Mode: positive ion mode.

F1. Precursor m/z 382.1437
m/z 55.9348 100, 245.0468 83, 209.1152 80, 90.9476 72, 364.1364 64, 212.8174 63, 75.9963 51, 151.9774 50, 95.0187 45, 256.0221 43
Ion formula probably C25H20NO3+. Retention time: 349 s.

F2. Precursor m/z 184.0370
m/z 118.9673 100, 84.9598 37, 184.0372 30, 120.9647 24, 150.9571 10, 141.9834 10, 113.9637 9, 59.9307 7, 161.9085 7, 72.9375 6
Reads as inorganic or metal-containing ion. Retention time: 152 s.

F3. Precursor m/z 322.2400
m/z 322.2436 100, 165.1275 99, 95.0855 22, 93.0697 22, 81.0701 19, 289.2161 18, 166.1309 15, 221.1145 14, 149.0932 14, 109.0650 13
Fragments with one fitting formula: 109.0650 C7H9O+, 95.0855 C7H11+, 93.0697 C7H9+, 81.0701 C6H9+. Retention time: 423 s.

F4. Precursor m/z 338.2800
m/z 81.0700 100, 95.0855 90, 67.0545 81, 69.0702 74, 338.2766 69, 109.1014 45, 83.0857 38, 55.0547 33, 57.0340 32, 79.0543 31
Fragments with one fitting formula: 109.1014 C8H13+, 95.0855 C7H11+, 83.0857 C6H11+, 81.0700 C6H9+, 79.0543 C6H7+, 69.0702 C5H9+, 67.0545 C5H7+, 57.0340 C3H5O+, 55.0547 C4H7+. Retention time: 352 s.

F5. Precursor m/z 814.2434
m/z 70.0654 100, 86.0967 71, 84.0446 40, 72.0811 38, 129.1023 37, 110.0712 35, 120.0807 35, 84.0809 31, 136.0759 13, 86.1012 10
Fragments with one fitting formula: 136.0759 C8H10NO+, 129.1023 C6H13N2O+, 120.0807 C8H10N+, 110.0712 C5H8N3+, 86.0967 C5H12N+, 84.0809 C5H10N+, 84.0446 C4H6NO+, 72.0811 C4H10N+, 70.0654 C4H8N+. Often a marker: 120.0807 (phenylalanine immonium), 110.0712 (histidine immonium), 86.0967 (leucine or isoleucine immonium); isomers are possible. Retention time: 272 s.

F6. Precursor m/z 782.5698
m/z 146.9816 100 <C2H5NaO4P+>, 184.0729 35, 86.0965 31 <C5H12N+>, 57.0704 9 <C4H9+>, 658.9185 8, 434.2289 8, 500.1995 7, 224.1230 6, 169.1657 6, 179.1154 6
Likely the lipid PC 34:1 (C42H82NO8P, [M+Na]+). Retention time: 491 s.

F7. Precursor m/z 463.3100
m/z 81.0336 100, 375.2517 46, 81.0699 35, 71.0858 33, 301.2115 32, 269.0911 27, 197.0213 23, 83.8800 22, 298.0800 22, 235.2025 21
Fragments with one fitting formula: 81.0699 C6H9+, 81.0336 C5H5O+, 71.0858 C5H11+. Retention time: 423 s.

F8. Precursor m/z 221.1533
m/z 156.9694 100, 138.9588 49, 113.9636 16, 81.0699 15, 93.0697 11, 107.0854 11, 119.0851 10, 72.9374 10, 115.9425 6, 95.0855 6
Composition C14H21O2+; not identified further. Much of the strong signal is not assigned to this ion. Retention time: 449 s.

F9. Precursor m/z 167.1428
m/z 84.9597 100, 167.1430 79 <precursor>, 149.1324 67 <C11H17+ loss of H2O>, 69.0701 67 <C5H9+ loss of C6H10O>, 117.9595 60, 83.0856 45 <C6H11+ loss of C5H8O>, 125.9640 35, 107.0854 31 <C8H11+ loss of C3H8O>, 81.0700 28 <C6H9+ loss of C5H10O>, 102.9480 28
Composition C11H19O+; not identified further. Retention time: 471 s.

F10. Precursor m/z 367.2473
m/z 71.0858 100 <C5H11+>, 99.0804 80 <C6H11O+>, 367.2459 60 <precursor>, 81.0700 56 <C6H9+>, 67.0546 39 <C5H7+>, 93.0699 34 <C7H9+>, 299.1951 15, 149.1328 15 <C11H17+>, 83.0857 15 <C6H11+>, 79.0542 15 <C6H7+>
Ion formula probably C21H35O5+. Retention time: 460 s.

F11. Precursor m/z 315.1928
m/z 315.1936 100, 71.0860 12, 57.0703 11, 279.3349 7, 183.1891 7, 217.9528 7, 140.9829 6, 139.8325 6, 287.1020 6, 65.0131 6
Ion formula probably C18H28NaO3+. A better scan would help confirm this. Retention time: 369 s.

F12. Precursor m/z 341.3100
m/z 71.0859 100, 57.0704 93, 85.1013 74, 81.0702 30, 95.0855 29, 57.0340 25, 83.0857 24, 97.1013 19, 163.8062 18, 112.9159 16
Fragments with one fitting formula: 97.1013 C7H13+, 95.0855 C7H11+, 85.1013 C6H13+, 83.0857 C6H11+, 81.0702 C6H9+, 71.0859 C5H11+, 57.0704 C4H9+, 57.0340 C3H5O+. Retention time: 399 s.

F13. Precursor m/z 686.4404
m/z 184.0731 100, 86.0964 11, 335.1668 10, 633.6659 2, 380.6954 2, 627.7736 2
Fragments with one fitting formula: 86.0964 C5H12N+. Tentative formulas, best first: C43H60NO6+ 0.22. Retention time: 447 s.

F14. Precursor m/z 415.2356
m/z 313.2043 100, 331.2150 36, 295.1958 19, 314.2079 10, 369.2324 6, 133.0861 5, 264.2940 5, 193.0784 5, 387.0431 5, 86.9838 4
Fragments with one fitting formula: 133.0861 C6H13O3+. Tentative formulas, best first: C18H41O6P2+ 0.12. Retention time: 457 s.

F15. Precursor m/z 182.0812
m/z 153.0742 100, 136.0756 71 <C8H10NO+ loss of CH2O2>, 123.0440 28 <C7H7O2+ loss of C2H5NO>, 165.0545 23 <C9H9O3+ loss of NH3>, 152.0706 18 <C8H10NO2+ loss of CH2O>, 119.0491 18 <C8H7O+ loss of CH5NO2>, 125.0789 17, 147.0441 14 <C9H7O2+ loss of H2O + NH3>, 154.0757 12, 124.0757 8 <C7H10NO+ loss of C2H2O2>
Composition C9H12NO3+; not identified further. Retention time: 26 s.

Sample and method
Species: Mus musculus
Acquired on: Q Exactive
Method: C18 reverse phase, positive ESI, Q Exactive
Sex: female
Extract: methanol-water (1:1)
Material: adrenal gland
Data set: ABX 3D Mouse Plates 17-21
